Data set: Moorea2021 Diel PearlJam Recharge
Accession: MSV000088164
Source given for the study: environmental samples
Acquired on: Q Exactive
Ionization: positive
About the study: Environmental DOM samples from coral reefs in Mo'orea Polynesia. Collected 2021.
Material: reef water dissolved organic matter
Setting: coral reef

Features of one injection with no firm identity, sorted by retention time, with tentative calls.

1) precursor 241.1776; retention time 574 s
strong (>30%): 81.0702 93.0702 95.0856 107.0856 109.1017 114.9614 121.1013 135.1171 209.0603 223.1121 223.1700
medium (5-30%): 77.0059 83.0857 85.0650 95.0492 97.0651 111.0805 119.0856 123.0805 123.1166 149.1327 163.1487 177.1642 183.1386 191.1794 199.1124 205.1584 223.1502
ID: Ion formula probably C12H26NaO3+.

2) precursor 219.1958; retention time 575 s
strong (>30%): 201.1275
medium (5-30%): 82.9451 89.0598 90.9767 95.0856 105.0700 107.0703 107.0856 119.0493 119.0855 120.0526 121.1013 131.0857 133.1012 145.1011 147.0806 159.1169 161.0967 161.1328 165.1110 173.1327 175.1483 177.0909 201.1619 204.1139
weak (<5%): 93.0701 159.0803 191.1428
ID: Ion formula C12H27O3+; adduct and structure open. A better scan would help confirm this.

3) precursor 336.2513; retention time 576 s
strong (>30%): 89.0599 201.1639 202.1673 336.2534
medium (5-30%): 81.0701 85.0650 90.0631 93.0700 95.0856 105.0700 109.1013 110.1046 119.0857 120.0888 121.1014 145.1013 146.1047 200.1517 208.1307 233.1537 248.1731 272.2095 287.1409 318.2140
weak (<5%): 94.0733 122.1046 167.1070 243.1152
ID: Ion formula C18H35NNaO3+; adduct and structure open. A better scan would help confirm this.
